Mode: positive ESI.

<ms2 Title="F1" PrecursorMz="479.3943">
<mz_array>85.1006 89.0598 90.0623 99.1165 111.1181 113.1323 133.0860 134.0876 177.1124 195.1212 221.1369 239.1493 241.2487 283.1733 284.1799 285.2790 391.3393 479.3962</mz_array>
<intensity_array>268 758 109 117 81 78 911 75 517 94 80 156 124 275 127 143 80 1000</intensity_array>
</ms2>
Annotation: By mass alone: 133.0860 C6H13O3+, 113.1323 C8H17+, 99.1165 C7H15+, 89.0598 C4H9O2+, 85.1006 C6H13+. Possible markers: 133.0860 (polyethylene glycol unit), 89.0598 (polyethylene glycol unit). No confident formula. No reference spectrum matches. Elutes at 428 s.

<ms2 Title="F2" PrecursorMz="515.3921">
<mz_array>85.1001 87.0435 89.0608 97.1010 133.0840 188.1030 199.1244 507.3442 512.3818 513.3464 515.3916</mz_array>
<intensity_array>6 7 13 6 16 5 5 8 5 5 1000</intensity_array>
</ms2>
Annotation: Best ion formula, uncertain: C27H56NaO7+. This scan alone may not settle the call. Elutes at 436 s.

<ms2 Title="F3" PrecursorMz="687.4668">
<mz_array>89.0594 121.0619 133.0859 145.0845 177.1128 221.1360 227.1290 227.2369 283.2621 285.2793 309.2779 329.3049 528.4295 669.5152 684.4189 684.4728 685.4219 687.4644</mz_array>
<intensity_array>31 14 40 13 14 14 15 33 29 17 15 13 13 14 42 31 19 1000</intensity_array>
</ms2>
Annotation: By mass alone: 133.0859 C6H13O3+, 89.0594 C4H9O2+. Possible markers: 133.0859 (polyethylene glycol unit), 89.0594 (polyethylene glycol unit). No confident formula. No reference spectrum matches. Elutes at 433 s.

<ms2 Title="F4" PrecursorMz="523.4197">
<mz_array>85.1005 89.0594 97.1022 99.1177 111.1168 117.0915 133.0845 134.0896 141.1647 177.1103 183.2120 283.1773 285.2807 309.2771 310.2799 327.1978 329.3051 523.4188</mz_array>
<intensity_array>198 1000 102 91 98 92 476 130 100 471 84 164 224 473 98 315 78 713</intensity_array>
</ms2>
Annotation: Best ion formula, uncertain: C28H59O8+. This scan alone may not settle the call. Elutes at 428 s.

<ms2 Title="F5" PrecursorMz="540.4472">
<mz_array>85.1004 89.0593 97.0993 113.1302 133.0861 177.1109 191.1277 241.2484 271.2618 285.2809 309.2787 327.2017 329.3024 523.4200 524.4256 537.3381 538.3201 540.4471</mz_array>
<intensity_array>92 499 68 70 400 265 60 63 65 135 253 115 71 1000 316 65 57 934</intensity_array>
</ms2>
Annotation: Best ion formula, uncertain: C28H62NO8+. This scan alone may not settle the call. Elutes at 427 s.
Fragment ions: 85.1004 = C6H13+; 191.1277 = C9H19O4+; 271.2618 = C17H35O2+; 523.4200 = C28H59O8+; 540.4471 = precursor
Candidates for C28H58O8 [M+NH4]+, with the chance of each: 0.24 CCCCCCCCCCCCCCOCCOCCOCCOCCOCCOCCOCCO; 0.76 not listed

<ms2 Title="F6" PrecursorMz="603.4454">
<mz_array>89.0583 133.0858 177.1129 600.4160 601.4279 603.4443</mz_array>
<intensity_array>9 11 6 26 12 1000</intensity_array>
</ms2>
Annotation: Best ion formula, uncertain: C31H64NaO9+. This ion alone may not settle the call. Elutes at 432 s.

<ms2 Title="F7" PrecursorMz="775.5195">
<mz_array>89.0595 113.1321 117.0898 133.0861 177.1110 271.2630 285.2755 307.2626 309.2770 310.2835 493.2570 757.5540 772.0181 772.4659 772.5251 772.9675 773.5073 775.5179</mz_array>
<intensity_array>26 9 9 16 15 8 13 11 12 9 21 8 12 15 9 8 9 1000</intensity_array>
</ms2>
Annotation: Best ion formula, uncertain: C41H75O13+. Elutes at 432 s.

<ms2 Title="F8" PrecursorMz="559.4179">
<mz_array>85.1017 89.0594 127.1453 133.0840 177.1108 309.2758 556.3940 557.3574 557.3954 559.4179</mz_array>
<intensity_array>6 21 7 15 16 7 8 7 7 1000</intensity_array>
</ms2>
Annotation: C29H60NaO8+; most likely C29H60O8 as [M+Na]+. No structure assigned. This scan alone may not settle the call. Elutes at 435 s.
Fragment ions: 85.1017 = C6H13+; 309.2758 = C18H38NaO2+; 559.4179 = precursor
Candidates for C29H60O8 [M+Na]+, with the chance of each: 0.08 CCCCCCCCCCCCCCCOCCOCCOCCOCCOCCOCCOCCO; 0.06 CCCCCCCCCCCCOCCOCCOCCOCCOCCCCCOCCOCCO; 0.86 not listed
